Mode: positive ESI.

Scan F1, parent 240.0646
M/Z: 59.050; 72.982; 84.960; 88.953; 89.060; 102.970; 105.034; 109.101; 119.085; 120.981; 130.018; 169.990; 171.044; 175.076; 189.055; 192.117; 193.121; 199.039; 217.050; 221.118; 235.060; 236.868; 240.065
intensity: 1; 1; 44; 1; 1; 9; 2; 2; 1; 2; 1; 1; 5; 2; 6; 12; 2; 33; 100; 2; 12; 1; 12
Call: Likely calcium adduct ion: CaC8H14N3O3+. Eluted at 6.6 min.

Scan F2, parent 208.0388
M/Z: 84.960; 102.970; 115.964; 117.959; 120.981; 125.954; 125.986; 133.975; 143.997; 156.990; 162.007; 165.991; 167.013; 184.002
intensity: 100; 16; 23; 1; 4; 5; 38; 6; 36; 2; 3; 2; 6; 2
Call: Likely calcium adduct ion: CaC7H10N3O2+. Eluted at 6.6 min.

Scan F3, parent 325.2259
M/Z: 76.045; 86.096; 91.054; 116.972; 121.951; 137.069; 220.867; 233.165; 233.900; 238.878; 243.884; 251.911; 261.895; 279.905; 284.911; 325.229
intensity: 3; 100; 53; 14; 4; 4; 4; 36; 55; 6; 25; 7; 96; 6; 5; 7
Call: [M]+ of C21H29N2O, probably Denatonium, CC[N+](CC)(CC(=O)Nc1c(C)cccc1C)Cc1ccccc1. Much of the strong signal is not assigned to this ion. Eluted at 6.6 min.

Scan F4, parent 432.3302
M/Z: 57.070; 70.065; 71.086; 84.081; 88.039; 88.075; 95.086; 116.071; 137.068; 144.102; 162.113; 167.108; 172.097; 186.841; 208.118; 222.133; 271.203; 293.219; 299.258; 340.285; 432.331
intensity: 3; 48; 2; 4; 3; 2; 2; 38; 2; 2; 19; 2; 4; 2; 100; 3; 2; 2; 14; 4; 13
ion: -; C4H8N+; -; -; -; -; -; C5H10NO2+; -; -; C7H16NO3+; -; -; -; C8H18NO5+; -; -; -; C18H35O3+; -; precursor
Call: Tentative composition C23H46NO6+. Eluted at 6.6 min.

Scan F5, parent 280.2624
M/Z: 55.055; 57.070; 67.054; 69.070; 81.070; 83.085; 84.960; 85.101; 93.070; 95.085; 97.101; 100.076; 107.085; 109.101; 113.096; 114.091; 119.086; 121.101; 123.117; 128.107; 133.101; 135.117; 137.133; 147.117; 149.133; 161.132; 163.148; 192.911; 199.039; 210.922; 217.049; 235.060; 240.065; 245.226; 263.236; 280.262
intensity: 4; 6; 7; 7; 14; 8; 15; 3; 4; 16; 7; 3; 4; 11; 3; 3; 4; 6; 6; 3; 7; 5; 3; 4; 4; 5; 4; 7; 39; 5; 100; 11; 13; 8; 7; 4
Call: Composition C18H34NO+; not identified further. This ion alone may not settle the call. Much of the strong signal is not assigned to this ion. Eluted at 6.6 min.

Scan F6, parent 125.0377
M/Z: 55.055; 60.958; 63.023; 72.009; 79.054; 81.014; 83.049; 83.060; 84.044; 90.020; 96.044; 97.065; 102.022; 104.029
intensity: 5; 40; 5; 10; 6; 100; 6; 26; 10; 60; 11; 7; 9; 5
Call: By mass alone: 63.023 C5H3+. Formula: undetermined. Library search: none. Eluted at 6.7 min.

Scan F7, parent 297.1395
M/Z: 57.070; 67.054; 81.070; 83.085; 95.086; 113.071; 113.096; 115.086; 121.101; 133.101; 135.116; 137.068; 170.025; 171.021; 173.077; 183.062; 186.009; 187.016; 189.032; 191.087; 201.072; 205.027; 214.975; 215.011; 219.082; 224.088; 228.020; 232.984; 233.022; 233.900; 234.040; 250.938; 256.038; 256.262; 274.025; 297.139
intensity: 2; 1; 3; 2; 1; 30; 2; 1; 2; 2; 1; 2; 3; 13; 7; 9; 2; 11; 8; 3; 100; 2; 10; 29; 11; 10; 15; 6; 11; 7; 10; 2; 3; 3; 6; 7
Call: Likely metal adduct ion. Eluted at 6.7 min.

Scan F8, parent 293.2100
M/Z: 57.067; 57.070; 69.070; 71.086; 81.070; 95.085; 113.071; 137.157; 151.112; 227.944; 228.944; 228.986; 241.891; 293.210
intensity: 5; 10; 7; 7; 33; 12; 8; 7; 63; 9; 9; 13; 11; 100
ion: -; C4H9+; C5H9+; C5H11+; C6H9+; C7H11+; -; -; C10H15O+; -; -; -; -; precursor
Call: Tentative composition C18H29O3+. Eluted at 6.7 min.
Chance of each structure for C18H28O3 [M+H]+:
- C=CC(=O)OC(C)(C(C)C)C12CC3CC(CC(O)(C3)C1)C2 6%
- CCOC(=O)C1(C)C=CCC2(C)C3CCOC3(C)CCC12 5%
- C=CC1CCC2(COC(C3CCC4CC4C3)OC2)CC1O 4%
- something else 85%

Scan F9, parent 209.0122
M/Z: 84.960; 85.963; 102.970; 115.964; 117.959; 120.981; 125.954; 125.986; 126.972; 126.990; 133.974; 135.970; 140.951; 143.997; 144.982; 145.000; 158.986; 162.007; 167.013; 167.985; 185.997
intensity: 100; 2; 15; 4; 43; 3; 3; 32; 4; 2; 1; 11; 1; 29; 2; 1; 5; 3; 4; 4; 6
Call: Likely inorganic or metal-containing ion. Eluted at 6.8 min.

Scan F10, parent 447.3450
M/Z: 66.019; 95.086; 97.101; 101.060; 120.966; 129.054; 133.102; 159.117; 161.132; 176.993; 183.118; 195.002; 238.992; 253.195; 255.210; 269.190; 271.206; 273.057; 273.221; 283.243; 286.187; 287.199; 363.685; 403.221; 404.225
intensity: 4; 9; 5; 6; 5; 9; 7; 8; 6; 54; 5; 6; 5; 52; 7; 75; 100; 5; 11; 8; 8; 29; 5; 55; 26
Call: Composition C28H47O4+; not identified further. This scan alone may not settle the call. Much of the strong signal is not assigned to this ion. Eluted at 6.8 min.

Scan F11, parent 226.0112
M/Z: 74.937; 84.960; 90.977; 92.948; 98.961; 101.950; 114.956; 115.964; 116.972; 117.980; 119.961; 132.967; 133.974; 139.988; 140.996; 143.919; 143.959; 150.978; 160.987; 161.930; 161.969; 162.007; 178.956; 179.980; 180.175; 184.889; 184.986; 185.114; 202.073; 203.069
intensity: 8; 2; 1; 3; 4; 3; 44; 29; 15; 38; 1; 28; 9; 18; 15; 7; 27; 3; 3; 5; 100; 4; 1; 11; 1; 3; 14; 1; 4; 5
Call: Likely inorganic or metal-containing ion. Eluted at 6.8 min.

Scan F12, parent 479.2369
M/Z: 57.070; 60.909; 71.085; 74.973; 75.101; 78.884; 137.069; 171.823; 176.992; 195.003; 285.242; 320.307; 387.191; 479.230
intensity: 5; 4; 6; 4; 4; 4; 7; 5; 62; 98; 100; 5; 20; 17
ion: C4H9+; -; C5H11+; -; -; -; -; -; C3H7NaO5P+; C3H9NaO6P+; C17H33O3+; -; C17H33NaO6P+ (C3H8O3 lost); -
Call: Probably LPG 14:0, C20H41O9P, as [M+Na]+. Eluted at 6.8 min.

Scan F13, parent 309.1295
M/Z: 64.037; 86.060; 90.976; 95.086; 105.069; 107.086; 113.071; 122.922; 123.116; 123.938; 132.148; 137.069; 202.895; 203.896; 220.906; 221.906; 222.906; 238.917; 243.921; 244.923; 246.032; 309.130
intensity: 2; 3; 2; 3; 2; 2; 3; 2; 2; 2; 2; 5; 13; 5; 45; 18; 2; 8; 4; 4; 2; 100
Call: By mass alone: 123.116 C9H15+, 113.071 C5H9N2O+, 107.086 C8H11+, 95.086 C7H11+, 86.060 C4H8NO+. Formula: undetermined. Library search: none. Eluted at 6.8 min.

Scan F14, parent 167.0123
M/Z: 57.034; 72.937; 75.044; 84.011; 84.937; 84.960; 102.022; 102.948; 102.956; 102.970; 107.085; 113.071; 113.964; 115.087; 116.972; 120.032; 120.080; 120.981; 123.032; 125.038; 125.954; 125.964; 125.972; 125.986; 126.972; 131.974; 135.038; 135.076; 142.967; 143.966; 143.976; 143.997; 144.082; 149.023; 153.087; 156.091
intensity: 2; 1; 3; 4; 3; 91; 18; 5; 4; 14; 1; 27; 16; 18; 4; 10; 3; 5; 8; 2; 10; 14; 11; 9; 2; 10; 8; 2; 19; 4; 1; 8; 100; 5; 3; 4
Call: Likely inorganic or metal-containing ion. This scan alone may not settle the call. Eluted at 6.8 min.

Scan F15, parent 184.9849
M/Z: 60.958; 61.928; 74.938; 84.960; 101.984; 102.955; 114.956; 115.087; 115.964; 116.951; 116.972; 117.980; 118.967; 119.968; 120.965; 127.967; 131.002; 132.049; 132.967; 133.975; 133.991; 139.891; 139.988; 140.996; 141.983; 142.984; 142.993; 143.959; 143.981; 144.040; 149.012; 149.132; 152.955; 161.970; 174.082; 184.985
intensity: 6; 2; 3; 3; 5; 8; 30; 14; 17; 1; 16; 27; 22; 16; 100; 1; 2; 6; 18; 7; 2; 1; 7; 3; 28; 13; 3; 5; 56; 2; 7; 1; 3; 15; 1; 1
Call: Likely inorganic or metal-containing ion. Eluted at 6.9 min.

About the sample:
Organism or sample type: Equus quagga boehmi
Mass spectrometer: Q Exactive
Study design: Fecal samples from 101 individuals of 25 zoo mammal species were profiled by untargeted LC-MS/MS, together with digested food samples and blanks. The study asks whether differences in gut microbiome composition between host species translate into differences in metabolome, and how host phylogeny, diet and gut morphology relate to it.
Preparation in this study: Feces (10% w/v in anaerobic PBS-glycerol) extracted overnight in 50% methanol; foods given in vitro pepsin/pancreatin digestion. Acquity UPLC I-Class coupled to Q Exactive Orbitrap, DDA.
Material: feces
Extract: 50% methanol
Method: LC-MS/MS, Q Exactive, DDA
Title: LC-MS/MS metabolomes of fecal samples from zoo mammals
